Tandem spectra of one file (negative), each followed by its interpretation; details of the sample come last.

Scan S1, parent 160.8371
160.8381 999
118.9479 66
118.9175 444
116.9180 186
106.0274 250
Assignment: Reads as inorganic or metal-containing ion. This scan alone may not settle the call. Confidence 0.75. RT 238 s. Energy setting: 10.4.

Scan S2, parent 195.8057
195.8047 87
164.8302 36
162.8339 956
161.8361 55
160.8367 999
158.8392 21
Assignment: Reads as inorganic or metal-containing ion. Confidence 0.80. RT 238 s. Energy setting: 13.2.

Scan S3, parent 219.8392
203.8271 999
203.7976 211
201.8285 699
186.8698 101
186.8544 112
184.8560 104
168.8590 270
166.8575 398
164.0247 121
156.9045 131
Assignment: Reads as inorganic or metal-containing ion. This scan alone may not settle the call. Confidence 0.77. RT 150 s. Energy setting: 15.

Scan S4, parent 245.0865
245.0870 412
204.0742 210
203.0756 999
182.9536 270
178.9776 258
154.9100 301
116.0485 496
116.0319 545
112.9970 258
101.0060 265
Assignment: Neutral losses: C2H2O to 203.0756. RT 260 s. Energy setting: 17.

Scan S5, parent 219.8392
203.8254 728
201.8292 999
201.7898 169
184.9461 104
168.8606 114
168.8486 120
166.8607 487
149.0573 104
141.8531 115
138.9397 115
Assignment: Reads as inorganic or metal-containing ion. This scan alone may not settle the call. Confidence 0.78. RT 175 s. Energy setting: 15.

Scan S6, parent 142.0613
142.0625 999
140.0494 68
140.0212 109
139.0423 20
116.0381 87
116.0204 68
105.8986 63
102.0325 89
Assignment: Tentative composition C5H8N3O2-. RT 230 s. Energy setting: 8.9.

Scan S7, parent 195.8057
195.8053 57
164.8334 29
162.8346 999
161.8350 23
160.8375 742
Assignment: Reads as inorganic or metal-containing ion. Confidence 0.80. RT 181 s. Energy setting: 13.2.

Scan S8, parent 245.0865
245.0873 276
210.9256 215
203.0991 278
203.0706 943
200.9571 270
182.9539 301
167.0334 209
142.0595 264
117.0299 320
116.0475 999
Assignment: No confident match or formula. RT 226 s. Energy setting: 17.

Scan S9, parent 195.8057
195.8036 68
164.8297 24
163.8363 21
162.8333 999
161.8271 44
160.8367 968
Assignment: Reads as inorganic or metal-containing ion. Confidence 0.80. RT 261 s. Energy setting: 13.2.

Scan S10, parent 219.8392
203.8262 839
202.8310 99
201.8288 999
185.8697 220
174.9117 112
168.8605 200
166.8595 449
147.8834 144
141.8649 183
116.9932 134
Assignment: Reads as inorganic or metal-containing ion. Confidence 0.80. RT 239 s. Energy setting: 15.

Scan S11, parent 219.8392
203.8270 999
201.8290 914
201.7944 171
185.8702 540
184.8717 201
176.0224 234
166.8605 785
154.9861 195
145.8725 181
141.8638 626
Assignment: Reads as inorganic or metal-containing ion. This scan alone may not settle the call. Confidence 0.75. RT 273 s. Energy setting: 15.

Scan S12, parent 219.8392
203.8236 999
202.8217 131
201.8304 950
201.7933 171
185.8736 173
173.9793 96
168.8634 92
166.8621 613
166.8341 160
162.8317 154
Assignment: Reads as inorganic or metal-containing ion. Confidence 0.80. RT 219 s. Energy setting: 15.

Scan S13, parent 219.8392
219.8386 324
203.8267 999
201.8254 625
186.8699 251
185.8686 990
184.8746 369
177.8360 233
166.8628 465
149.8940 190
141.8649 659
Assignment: Reads as inorganic or metal-containing ion. Confidence 0.80. RT 309 s. Energy setting: 15.

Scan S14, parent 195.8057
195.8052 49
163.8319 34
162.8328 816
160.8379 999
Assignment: Reads as inorganic or metal-containing ion. Confidence 0.80. RT 134 s. Energy setting: 13.2.

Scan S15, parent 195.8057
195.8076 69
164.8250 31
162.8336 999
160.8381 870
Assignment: Reads as inorganic or metal-containing ion. Confidence 0.80. RT 271 s. Energy setting: 13.2.

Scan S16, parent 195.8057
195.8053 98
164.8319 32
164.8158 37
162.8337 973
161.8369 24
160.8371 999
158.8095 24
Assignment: Reads as inorganic or metal-containing ion. Confidence 0.80. RT 283 s. Energy setting: 13.2.

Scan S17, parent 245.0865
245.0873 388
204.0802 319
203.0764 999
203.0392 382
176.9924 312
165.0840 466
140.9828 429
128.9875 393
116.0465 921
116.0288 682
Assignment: Neutral losses: C2H2O to 203.0764, C3H6 to 203.0392. RT 162 s. Energy setting: 17.

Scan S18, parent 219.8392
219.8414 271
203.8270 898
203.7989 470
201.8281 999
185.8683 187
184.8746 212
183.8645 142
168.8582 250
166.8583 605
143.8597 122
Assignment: Reads as inorganic or metal-containing ion. Confidence 0.80. RT 230 s. Energy setting: 15.

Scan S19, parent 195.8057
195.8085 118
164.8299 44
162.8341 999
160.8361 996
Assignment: Reads as inorganic or metal-containing ion. Confidence 0.80. RT 156 s. Energy setting: 13.2.

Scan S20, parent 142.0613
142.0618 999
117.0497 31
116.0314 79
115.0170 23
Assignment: Tentative composition C5H8N3O2-. RT 209 s. Energy setting: 8.9.

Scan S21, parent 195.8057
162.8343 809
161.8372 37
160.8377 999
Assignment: Reads as inorganic or metal-containing ion. Confidence 0.80. RT 206 s. Energy setting: 13.2.

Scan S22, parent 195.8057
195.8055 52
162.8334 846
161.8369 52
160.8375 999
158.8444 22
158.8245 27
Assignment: Reads as inorganic or metal-containing ion. Confidence 0.80. RT 145 s. Energy setting: 13.2.

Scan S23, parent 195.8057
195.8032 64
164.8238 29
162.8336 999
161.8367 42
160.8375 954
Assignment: Reads as inorganic or metal-containing ion. Confidence 0.80. RT 304 s. Energy setting: 13.2.

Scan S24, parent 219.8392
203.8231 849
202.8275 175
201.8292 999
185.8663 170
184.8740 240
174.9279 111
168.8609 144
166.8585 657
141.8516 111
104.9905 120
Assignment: Reads as inorganic or metal-containing ion. Confidence 0.80. RT 198 s. Energy setting: 15.

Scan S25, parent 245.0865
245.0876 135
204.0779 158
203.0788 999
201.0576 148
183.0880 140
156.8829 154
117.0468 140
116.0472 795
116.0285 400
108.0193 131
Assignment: No annotation. RT 174 s. Energy setting: 17.

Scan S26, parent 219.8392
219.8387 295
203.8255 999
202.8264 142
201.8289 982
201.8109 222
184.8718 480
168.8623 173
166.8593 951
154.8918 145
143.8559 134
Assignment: Reads as inorganic or metal-containing ion. Confidence 0.80. RT 139 s. Energy setting: 15.

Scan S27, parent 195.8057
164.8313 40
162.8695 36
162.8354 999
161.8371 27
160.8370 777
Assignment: Reads as inorganic or metal-containing ion. Confidence 0.80. RT 216 s. Energy setting: 13.2.

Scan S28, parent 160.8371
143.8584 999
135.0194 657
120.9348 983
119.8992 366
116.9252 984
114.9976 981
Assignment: Reads as inorganic or metal-containing ion. This scan alone may not settle the call. Confidence 0.75. RT 262 s. Energy setting: 10.4.

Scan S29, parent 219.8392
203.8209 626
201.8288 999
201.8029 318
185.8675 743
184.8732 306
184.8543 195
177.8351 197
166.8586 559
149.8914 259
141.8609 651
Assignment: Reads as inorganic or metal-containing ion. This scan alone may not settle the call. Confidence 0.77. RT 296 s. Energy setting: 15.

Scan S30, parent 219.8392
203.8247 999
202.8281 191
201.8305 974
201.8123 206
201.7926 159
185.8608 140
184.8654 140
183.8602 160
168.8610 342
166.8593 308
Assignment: Reads as inorganic or metal-containing ion. Confidence 0.80. RT 127 s. Energy setting: 15.

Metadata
Organism or sample type: Homo sapiens
Instrument: Agilent 6550 QTOF
Run details: material: follicular fluid; method: RPLC negative mode; fertility status: Control; sample source: Follicular fluid
Title: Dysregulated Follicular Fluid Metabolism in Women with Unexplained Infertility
